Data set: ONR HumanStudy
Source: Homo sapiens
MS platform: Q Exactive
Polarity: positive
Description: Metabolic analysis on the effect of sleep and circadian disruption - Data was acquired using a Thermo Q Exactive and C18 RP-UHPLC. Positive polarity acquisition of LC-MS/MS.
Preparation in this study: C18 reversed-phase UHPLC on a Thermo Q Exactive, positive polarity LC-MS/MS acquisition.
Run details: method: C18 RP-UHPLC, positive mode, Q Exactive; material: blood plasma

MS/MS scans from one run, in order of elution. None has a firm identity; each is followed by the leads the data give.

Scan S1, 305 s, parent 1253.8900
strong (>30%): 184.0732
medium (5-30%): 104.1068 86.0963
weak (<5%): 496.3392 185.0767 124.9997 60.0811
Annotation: By mass alone: 104.1068 C5H14NO+, 86.0963 C5H12N+. Often a marker: 104.1068 (choline); isomers are possible.

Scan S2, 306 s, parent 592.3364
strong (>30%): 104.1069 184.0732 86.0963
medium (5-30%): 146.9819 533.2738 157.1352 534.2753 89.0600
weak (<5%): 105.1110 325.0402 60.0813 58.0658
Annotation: Likely the lipid LPC 22:5 (C30H52NO7P, [M+Na]+). Confidence 0.87.
Peaks:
86.0963 = C5H12N+
104.1069 = C5H14NO+
146.9819 = C2H5NaO4P+

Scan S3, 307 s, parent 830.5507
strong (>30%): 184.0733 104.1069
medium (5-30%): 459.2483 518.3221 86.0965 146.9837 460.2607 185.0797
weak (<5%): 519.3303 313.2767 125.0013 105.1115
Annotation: Tentative composition C42H82NNaO11P+. Confidence 0.78.
Peaks:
86.0965 = C5H12N+
104.1069 = C5H14NO+
146.9837 = C4H4O4P+

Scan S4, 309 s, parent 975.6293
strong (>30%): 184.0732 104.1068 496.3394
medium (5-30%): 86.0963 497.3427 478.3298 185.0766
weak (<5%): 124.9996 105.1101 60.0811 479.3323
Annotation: By mass alone: 104.1068 C5H14NO+, 86.0963 C5H12N+. Often a marker: 104.1068 (choline); isomers are possible.

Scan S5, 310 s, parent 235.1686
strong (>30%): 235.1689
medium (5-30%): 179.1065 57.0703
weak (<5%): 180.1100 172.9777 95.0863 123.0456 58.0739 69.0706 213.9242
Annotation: [M+H]+ of C15H22O2, probably 3,5-Ditert-butyl-4-hydroxybenzaldehyde, CC(C)(C)c1cc(C=O)cc(C(C)(C)C)c1O. Confidence 0.88.
Structure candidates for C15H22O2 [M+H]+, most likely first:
3,5-Ditert-butyl-4-hydroxybenzaldehyde, CC(C)(C)c1cc(C=O)cc(C(C)(C)C)c1O 0.88
3,5-Di-tert-butylsalicylaldehyde, CC(C)(C)c1cc(C=O)c(O)c(C(C)(C)C)c1 0.06
none of these 0.06
Peaks:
57.0703 = C4H9+
95.0863 = C7H11+
179.1065 = C11H15O2+ (C4H8 lost)
235.1689 = precursor

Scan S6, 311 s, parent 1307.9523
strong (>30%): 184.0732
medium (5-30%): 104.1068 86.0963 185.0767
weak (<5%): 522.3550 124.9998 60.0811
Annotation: By mass alone: 104.1068 C5H14NO+, 86.0963 C5H12N+. Often a marker: 104.1068 (choline); isomers are possible.

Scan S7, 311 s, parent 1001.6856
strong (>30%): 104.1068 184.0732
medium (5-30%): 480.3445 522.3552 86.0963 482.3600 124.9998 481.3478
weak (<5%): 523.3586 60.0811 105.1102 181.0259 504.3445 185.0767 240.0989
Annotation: By mass alone: 104.1068 C5H14NO+, 86.0963 C5H12N+. Often a marker: 104.1068 (choline); isomers are possible.

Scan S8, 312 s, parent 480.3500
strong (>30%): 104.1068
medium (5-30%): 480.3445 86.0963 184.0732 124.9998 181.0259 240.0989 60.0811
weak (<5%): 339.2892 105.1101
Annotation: By mass alone: 104.1068 C5H14NO+, 86.0963 C5H12N+, 60.0811 C3H10N+. Often a marker: 104.1068 (choline); isomers are possible.

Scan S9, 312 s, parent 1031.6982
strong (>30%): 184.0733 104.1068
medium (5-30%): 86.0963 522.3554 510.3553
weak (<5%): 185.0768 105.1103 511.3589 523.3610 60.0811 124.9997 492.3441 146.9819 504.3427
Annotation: By mass alone: 104.1068 C5H14NO+, 86.0963 C5H12N+. Often a marker: 104.1068 (choline); isomers are possible.

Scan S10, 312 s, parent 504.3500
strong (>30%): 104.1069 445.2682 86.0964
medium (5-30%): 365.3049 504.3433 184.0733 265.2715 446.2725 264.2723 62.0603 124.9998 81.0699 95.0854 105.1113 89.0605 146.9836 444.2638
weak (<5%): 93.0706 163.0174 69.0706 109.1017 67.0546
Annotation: Tentative composition C26H50NO8+. This scan alone may not settle the call. Confidence 0.67.
Peaks:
69.0706 = C5H9+
81.0699 = C6H9+
89.0605 = C4H9O2+
93.0706 = C7H9+
95.0854 = C7H11+
109.1017 = C8H13+
184.0733 = C9H12O4+•
365.3049 = C23H41O3+

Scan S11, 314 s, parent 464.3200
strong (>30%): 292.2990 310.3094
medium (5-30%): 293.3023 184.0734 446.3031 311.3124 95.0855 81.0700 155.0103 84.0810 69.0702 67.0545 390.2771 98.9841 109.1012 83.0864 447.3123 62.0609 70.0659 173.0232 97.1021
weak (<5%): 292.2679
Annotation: By mass alone: 109.1012 C8H13+, 97.1021 C7H13+, 95.0855 C7H11+, 84.0810 C5H10N+, 83.0864 C6H11+, 81.0700 C6H9+, 70.0659 C4H8N+, 69.0702 C5H9+, 67.0545 C5H7+, 62.0609 C2H8NO+.

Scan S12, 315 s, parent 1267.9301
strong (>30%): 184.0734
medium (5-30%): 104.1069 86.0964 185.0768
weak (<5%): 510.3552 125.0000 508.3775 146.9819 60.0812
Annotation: By mass alone: 104.1069 C5H14NO+, 86.0964 C5H12N+. Often a marker: 104.1069 (choline); isomers are possible.

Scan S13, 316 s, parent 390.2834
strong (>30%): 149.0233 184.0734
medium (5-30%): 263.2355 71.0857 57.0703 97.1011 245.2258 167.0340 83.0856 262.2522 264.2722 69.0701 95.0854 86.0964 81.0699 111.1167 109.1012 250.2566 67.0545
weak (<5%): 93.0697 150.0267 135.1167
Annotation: By mass alone: 111.1167 C8H15+, 109.1012 C8H13+, 97.1011 C7H13+, 95.0854 C7H11+, 86.0964 C5H12N+, 83.0856 C6H11+, 81.0699 C6H9+, 71.0857 C5H11+, 69.0701 C5H9+, 67.0545 C5H7+, 57.0703 C4H9+.

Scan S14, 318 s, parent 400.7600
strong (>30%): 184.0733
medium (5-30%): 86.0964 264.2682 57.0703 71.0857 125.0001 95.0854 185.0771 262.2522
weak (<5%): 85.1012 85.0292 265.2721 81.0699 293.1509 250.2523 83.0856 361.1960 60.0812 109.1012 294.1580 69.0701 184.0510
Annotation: By mass alone: 95.0854 C7H11+, 86.0964 C5H12N+, 71.0857 C5H11+, 57.0703 C4H9+.

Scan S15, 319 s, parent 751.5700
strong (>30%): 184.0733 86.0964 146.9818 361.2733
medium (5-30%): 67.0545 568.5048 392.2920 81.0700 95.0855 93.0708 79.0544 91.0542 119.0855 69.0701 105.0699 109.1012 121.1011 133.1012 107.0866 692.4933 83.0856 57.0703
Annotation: Tentative composition C41H81N2NaO6P+. Confidence 0.80.
Peaks:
57.0703 = C4H9+
67.0545 = C5H7+
69.0701 = C5H9+
79.0544 = C6H7+
81.0700 = C6H9+
83.0856 = C6H11+
86.0964 = C5H12N+
91.0542 = C7H7+
93.0708 = C7H9+
95.0855 = C7H11+
105.0699 = C8H9+
107.0866 = C8H11+
109.1012 = C8H13+
119.0855 = C9H11+
121.1011 = C9H13+
133.1012 = C10H13+
146.9818 = C2H5NaO4P+

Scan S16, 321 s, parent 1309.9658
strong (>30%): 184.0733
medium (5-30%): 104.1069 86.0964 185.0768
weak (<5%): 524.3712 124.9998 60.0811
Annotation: By mass alone: 104.1069 C5H14NO+, 86.0964 C5H12N+. Often a marker: 104.1069 (choline); isomers are possible.

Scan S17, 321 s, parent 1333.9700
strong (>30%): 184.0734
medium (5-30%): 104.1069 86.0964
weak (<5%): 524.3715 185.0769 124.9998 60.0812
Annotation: By mass alone: 104.1069 C5H14NO+, 86.0964 C5H12N+. Often a marker: 104.1069 (choline); isomers are possible.

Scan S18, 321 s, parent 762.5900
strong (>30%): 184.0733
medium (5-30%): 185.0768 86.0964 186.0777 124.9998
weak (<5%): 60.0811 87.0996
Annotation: Likely the lipid PC 34:1 (C42H82NO8P, [M+H]+). What was isolated is the M+2 isotope of that ion. Confidence 0.84.

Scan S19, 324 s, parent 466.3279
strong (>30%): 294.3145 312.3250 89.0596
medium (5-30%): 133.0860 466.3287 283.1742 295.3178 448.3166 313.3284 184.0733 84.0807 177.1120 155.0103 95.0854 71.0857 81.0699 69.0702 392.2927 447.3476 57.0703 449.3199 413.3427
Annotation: Tentatively the lipid LPE O-18:1 (C23H48NO6P, [M+H]+). Confidence 0.60.
Peaks:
57.0703 = C4H9+
69.0702 = C5H9+
71.0857 = C5H11+
81.0699 = C6H9+
84.0807 = C5H10N+
95.0854 = C7H11+
155.0103 = C3H8O5P+
184.0733 = C5H15NO4P+
294.3145 = C20H40N+
312.3250 = C20H42NO+
392.2927 = C20H43NO4P+ (C3H6O2 lost)
448.3166 = C23H47NO5P+ (H2O lost)
466.3287 = precursor

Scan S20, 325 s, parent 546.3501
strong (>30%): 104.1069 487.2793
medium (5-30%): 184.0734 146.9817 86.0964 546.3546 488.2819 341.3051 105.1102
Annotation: Ion C26H54NNaO7P+, likely [M+Na]+ of C26H54NO7P; structure open. This scan alone may not settle the call. Confidence 0.87.
Peaks:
86.0964 = C5H12N+
104.1069 = C5H14NO+
146.9817 = C2H5NaO4P+
341.3051 = C21H41O3+
487.2793 = C23H45NaO7P+ (C3H9N lost)
546.3546 = precursor

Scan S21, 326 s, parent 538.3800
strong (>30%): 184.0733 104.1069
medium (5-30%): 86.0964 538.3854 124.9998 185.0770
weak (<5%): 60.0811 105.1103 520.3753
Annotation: By mass alone: 104.1069 C5H14NO+, 86.0964 C5H12N+. Often a marker: 104.1069 (choline); isomers are possible.

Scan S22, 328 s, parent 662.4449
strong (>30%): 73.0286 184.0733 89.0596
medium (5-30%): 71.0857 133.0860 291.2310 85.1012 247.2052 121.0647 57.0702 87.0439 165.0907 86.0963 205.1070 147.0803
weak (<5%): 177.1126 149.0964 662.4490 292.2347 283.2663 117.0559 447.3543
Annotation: By mass alone: 89.0596 C4H9O2+, 87.0439 C4H7O2+, 86.0963 C5H12N+, 85.1012 C6H13+, 73.0286 C3H5O2+, 71.0857 C5H11+, 57.0702 C4H9+. Often a marker: 89.0596 (polyethylene glycol unit); isomers are possible.
